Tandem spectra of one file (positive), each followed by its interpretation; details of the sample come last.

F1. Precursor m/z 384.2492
74.0970 26 C4H12N+
100.1125 22 C6H14N+
112.1124 24 C7H14N+
128.0707 15 C6H10NO2+
182.1540 35 C11H20NO+
210.1488 100 C12H20NO2+
228.1593 27 C12H22NO3+
256.2018 15 C13H26N3O2+
337.2122 26 C18H29N2O4+ (CH5NO lost)
355.2228 18 C18H31N2O5+ (CH3N lost)
Annotation: Ion formula probably C19H34N3O5+. (p = 0.88). Elutes at 223 s.

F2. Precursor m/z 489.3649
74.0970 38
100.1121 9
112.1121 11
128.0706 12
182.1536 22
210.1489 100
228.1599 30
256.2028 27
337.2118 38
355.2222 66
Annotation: By mass alone: 128.0706 C6H10NO2+, 112.1121 C7H14N+, 100.1121 C6H14N+, 74.0970 C4H12N+. Elutes at 224 s.

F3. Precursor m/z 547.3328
74.0970 9
87.0446 9 C4H7O2+
89.0602 100 C4H9O2+ from *CCOCCO
133.0861 33 C6H13O3+ from *CCOCCOCCO
177.1116 5
217.0260 6
217.0528 12
303.3216 3
365.7053 2
Annotation: Likely dodecaethylene glycol, OCCOCCOCCOCCOCCOCCOCCOCCOCCOCCOCCOCCO (C24H50O13, [M+H]+). (p = 0.82). Elutes at 224 s.
Chance of each structure for C24H50O13 [M+H]+: dodecaethylene glycol, OCCOCCOCCOCCOCCOCCOCCOCCOCCOCCOCCOCCO, p=82% | not listed, p=18%

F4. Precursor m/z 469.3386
74.0970 100 C4H12N+
75.1004 10
100.1126 58 C6H14N+
208.1335 11 C12H18NO2+
210.1492 15 C12H20NO2+
226.1433 17 C10H18N4O2+•
226.1912 11 C12H24N3O+
433.3152 13
451.3277 73 C24H43N4O4+ (H2O lost)
469.3398 38 precursor
Annotation: C24H45N4O5+; most likely C24H44N4O5 as [M+H]+. No structure assigned. This scan alone may not settle the call. (p = 0.88). Elutes at 225 s.

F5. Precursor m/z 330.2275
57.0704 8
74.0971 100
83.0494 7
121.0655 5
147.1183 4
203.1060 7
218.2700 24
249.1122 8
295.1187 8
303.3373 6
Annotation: Formula candidates: C17H32NO5+ 0.56. The first would be C17H31NO5 as [M+H]+. If C17H32NO5+: main product ions: 121.0655 C8H9O+, 83.0494 C5H7O+, 74.0971 C4H12N+, 57.0704 C4H9+. Elutes at 225 s.

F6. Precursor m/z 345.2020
86.0605 100 C4H8NO+
101.0601 44 C5H9O2+
150.0914 63 C9H12NO+
152.1071 16 C9H14NO+
178.0862 96 C10H12NO2+
196.0971 25 C10H14NO3+
196.1324 9
214.1437 11 C11H20NO3+
228.1230 35 C11H18NO4+
242.1388 9 C12H20NO4+
Annotation: C16H29N2O6+; most likely C16H28N2O6 as [M+H]+. No structure assigned. Class: Carboxylic acids and derivatives. (p = 0.94). Elutes at 225 s.
Chance of each structure for C16H28N2O6 [M+H]+: O=C(O)CCCNC(=O)CCCCCCC(=O)NCCCC(=O)O, p=24% | COC(=O)CCCNC(=O)CCCCC(=O)NCCCC(=O)OC (in silico), p=5% | CC(C)C(NC(=O)CCCCC(=O)NC(C(=O)O)C(C)C)C(=O)O, p=3% | not listed, p=68%

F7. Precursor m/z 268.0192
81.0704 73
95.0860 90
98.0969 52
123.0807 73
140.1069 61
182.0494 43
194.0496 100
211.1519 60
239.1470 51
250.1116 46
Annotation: Formula candidates: C12H11ClNO2S+ 0.68. The first would be C12H10ClNO2S as [M+H]+. Elutes at 226 s.

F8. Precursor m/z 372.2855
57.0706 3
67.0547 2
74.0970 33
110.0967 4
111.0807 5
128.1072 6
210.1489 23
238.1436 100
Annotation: Ion formula probably C19H38N3O4+. This scan alone may not settle the call. Much of the strong signal is not assigned to this ion. Elutes at 227 s.

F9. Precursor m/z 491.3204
74.0971 21 C4H12N+
109.0647 3 C7H9O+
111.0444 3 C6H7O2+
222.0176 5
265.0887 3
295.2084 3
449.9046 3
463.3238 10
473.1581 3
491.3189 100 precursor
Annotation: C24H44N4NaO5+; most likely C24H44N4O5 as [M+Na]+. No structure assigned. Another ion of the same compound would help confirm this. (p = 0.87). Elutes at 228 s.

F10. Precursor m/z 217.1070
55.0549 15 C4H7+
83.0497 28 C5H7O+
89.0602 14 C4H9O2+
101.0601 22 C5H9O2+
111.0443 75 C6H7O2+
127.0755 8 C7H11O2+ (C3H6O3 lost)
129.0547 16 C6H9O3+ (C4H8O2 lost)
155.0703 100 C8H11O3+ (C2H6O2 lost)
173.0809 67 C8H13O4+ (C2H4O lost)
217.1066 41 precursor
Annotation: Tentatively Lactone G (AA-DEG), O=C1CCCCC(=O)OCCOCCO1 (C10H16O5, [M+H]+). (p = 0.52). Elutes at 228 s.
Chance of each structure for C10H16O5 [M+H]+: Lactone G (AA-DEG), O=C1CCCCC(=O)OCCOCCO1, p=52% | not listed, p=48%

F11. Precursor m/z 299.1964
67.0549 7 C5H7+
93.0703 7 C7H9+
110.0967 10 C7H12N+
111.0808 15 C7H11O+
119.0856 8 C9H11+
128.1071 13 C7H14NO+
210.1490 49 C12H20NO2+ (C3H7NO2 lost)
217.9773 12
238.1435 100 C13H20NO3+ (C2H7NO lost)
253.1219 7
Annotation: C15H27N2O4+; most likely C15H26N2O4 as [M+H]+. No structure assigned. This scan alone may not settle the call. (p = 0.79). Elutes at 228 s.

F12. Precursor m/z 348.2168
74.0970 6 C4H12N+
96.0810 2
107.0856 2
124.1122 11 C8H14N+
244.2061 2
298.1806 2
304.2280 2
316.1906 56 C19H26NO3+ (CH4O lost)
330.1348 2
348.2166 100 precursor
Annotation: C20H30NO4+; most likely C20H29NO4 as [M+H]+. No structure assigned. (p = 0.85). Elutes at 228 s.

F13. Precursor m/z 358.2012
57.0705 2
74.0971 24 C4H12N+
148.1121 100 C10H14N+
257.1171 3
295.1170 2
323.1114 2
326.1747 3
358.2005 54 precursor
Annotation: Ion formula probably C21H28NO4+. (p = 0.87). Elutes at 229 s.

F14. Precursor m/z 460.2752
57.0706 12 C4H9+
59.0498 15 C3H7O+
74.0971 100
89.0602 21 C4H9O2+
117.0548 42 C5H9O3+
133.0862 7 C6H13O3+
177.1117 3
219.2731 11
303.3297 3
389.1263 3
Annotation: Ion formula probably C19H42NO11+. (p = 0.79). Elutes at 230 s.

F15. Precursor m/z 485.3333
57.0705 11 C4H9+
74.0971 100 C4H12N+
75.1002 12
100.1121 12 C6H14N+
114.0917 58 C6H12NO+
182.1534 14
210.1483 60 C10H18N4O+•
228.1590 13
241.1529 15
337.2101 13
Annotation: C24H45N4O6+; most likely C24H44N4O6 as [M+H]+. No structure assigned. This scan alone may not settle the call. (p = 0.91). Elutes at 231 s.

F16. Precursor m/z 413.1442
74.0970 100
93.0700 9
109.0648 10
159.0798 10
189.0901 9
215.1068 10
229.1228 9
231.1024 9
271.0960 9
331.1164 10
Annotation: Ion formula probably C19H25O10+. Much of the strong signal is not assigned to this ion. Elutes at 232 s.

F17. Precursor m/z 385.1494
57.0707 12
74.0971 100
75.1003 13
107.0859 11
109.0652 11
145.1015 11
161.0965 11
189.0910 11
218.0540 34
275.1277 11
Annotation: C18H25O9+; most likely C18H24O9 as [M+H]+. No structure assigned. Much of the strong signal is not assigned to this ion. Elutes at 233 s.

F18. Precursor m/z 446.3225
74.0970 75 C4H12N+
100.1125 14 C6H14N+
114.0916 100 C6H12NO+
182.1540 15 C11H20NO+
210.1489 67 C12H20NO2+
228.1594 17 C12H22NO3+
242.1379 14
337.2124 19
355.2226 21
373.2329 23
Annotation: Tentatively O=C(O)CCCCCC(=O)NCCCCCCCCNC(=O)CCCCCC(=O)O or a related isomer (C22H40N2O6, [M+NH4]+). (p = 0.51). Elutes at 233 s.

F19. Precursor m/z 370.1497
57.0705 10 C4H9+
74.0970 100 C4H12N+
84.0813 4
217.1212 4
289.1087 5 C16H17O5+ (CH7NO3 lost)
289.1413 4
307.1182 6 C16H19O6+ (CH5NO2 lost)
317.0995 3
335.1115 6
352.1363 5
Annotation: Ion formula probably C17H24NO8+. (p = 0.81). Elutes at 233 s.

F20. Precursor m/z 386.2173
57.0706 11 C4H9+
74.0971 100 C4H12N+
114.0915 19 C6H12NO+
142.1226 6 C8H16NO+
201.0908 4
217.8684 14
227.1758 5
287.1267 4
303.3239 4
305.1382 4 C17H21O5+ (C2H11NO2 lost)
Annotation: Ion formula probably C19H32NO7+. Another ion of the same compound would help confirm this. (p = 0.78). Elutes at 234 s.

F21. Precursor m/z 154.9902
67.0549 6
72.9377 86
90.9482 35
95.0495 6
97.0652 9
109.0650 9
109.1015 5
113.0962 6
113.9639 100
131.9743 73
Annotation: Reads as inorganic or metal-containing ion. (p = 0.80). Elutes at 235 s.

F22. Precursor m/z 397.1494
74.0970 100
83.0497 19 C5H7O+
173.0963 17 C12H13O+
201.0913 18 C13H13O2+
219.0656 20 C12H11O4+
227.1064 18 C15H15O2+
273.1121 19 C16H17O4+
287.1285 19 C17H19O4+
315.1224 17
333.1349 27 C18H21O6+ (CH2O2 + H2O lost)
Annotation: C19H25O9+; most likely C19H24O9 as [M+H]+. No structure assigned. (p = 0.88). Elutes at 235 s.

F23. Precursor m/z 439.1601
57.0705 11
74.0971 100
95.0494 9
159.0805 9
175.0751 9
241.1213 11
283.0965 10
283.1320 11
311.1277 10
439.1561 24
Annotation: Ion formula probably C21H27O10+. This scan alone may not settle the call. Much of the strong signal is not assigned to this ion. Elutes at 235 s.

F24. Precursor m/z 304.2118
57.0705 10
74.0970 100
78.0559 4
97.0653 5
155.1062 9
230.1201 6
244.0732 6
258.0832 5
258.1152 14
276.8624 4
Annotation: By mass alone: 74.0970 C4H12N+. Formula candidates: C15H30NO5+ 0.40. Elutes at 236 s.

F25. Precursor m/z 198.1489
71.0861 29 C5H11+
82.0657 3
83.0497 3
85.0653 5 C5H9O+
88.1125 13 C5H14N+
100.0761 3
111.0442 3
152.1433 5 C10H18N+ (CH2O2 lost)
170.1538 100 C10H20NO+ (CO lost)
198.1488 16 precursor
Annotation: Tentatively 6-oxo-6-(pentylamino)hexanoic acid, CCCCCNC(=O)CCCCC(=O)O or a related isomer (C11H21NO3, [M+H-H2O]+). (p = 0.51). Elutes at 237 s.
Chance of each structure for C11H21NO3 [M+H-H2O]+: 6-oxo-6-(pentylamino)hexanoic acid, CCCCCNC(=O)CCCCC(=O)O, p=35% | 6-(2-methylbutylamino)-6-oxohexanoic acid, CCC(C)CNC(=O)CCCCC(=O)O, p=16% | 6-(3-methylbutylamino)-6-oxohexanoic acid, CC(C)CCNC(=O)CCCCC(=O)O, p=5% | not listed, p=44%

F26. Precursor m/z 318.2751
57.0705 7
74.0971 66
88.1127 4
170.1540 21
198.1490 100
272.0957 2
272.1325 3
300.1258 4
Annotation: By mass alone: 170.1540 C10H20NO+, 74.0971 C4H12N+. Elutes at 237 s.

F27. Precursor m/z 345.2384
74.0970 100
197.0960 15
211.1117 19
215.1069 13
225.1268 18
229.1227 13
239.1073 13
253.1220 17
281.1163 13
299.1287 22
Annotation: The ion is C17H33N2O5+. This scan alone may not settle the call. Elutes at 238 s.

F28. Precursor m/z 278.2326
57.0705 11 C4H9+
74.0971 100 C4H12N+
91.0547 6 C7H7+
105.0704 5 C8H9+
133.1008 7 C10H13+
158.1048 6
218.0823 6
232.0972 7
232.1363 5
260.0931 6
Annotation: Ion formula probably C14H32NO4+. (p = 0.80). Elutes at 239 s.

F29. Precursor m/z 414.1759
57.0706 12 C4H9+
74.0971 100
187.0758 9 C12H11O2+
245.0820 9
287.1280 15 C17H19O4+
303.3271 10
333.1343 13 C18H21O6+ (CH7NO3 lost)
351.1434 12
361.1279 9
379.1389 12 C19H23O8+ (H2O + NH3 lost)
Annotation: Ion formula probably C19H28NO9+. (p = 0.81). Elutes at 239 s.

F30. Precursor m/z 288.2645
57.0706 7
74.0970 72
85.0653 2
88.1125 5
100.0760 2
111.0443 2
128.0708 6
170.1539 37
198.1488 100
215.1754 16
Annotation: By mass alone: 170.1539 C10H20NO+, 88.1125 C5H14N+, 74.0970 C4H12N+. Formula candidates: C15H34N3O2+ 0.35. Elutes at 239 s.

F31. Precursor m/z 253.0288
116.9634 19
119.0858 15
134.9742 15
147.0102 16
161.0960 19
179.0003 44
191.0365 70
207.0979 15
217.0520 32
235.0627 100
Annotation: Neutral losses: HCl to 217.0520. Elutes at 239 s.

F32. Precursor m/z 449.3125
74.0969 14 C4H12N+
100.1123 8 C6H14N+
135.0802 7 C9H11O+
178.1221 7
218.2037 22 C16H26+•
223.1447 7 C12H19N2O2+
240.1697 14
322.2484 17
431.3017 22 C24H39N4O3+ (H2O lost)
449.3106 100 precursor
Annotation: Ion formula probably C24H41N4O4+. Another ion of the same compound would help confirm this. (p = 0.58). Elutes at 240 s.

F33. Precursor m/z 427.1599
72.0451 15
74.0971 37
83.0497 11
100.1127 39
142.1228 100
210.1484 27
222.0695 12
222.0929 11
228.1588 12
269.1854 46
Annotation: The ion is C20H27O10+. This scan alone may not settle the call. Much of the strong signal is not assigned to this ion. Elutes at 240 s.

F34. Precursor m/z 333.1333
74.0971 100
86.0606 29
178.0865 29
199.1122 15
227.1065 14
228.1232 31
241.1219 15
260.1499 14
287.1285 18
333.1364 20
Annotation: Ion formula probably C18H21O6+. Much of the strong signal is not assigned to this ion. Elutes at 241 s.

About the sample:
Source given for the study: environmental samples
Mass spectrometer: Q Exactive
This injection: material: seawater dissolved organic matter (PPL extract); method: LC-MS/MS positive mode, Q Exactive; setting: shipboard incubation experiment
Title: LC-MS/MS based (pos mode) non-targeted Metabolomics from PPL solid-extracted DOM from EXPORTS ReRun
Tags: dom, EXPORTS, Marine Metabolomics
MassIVE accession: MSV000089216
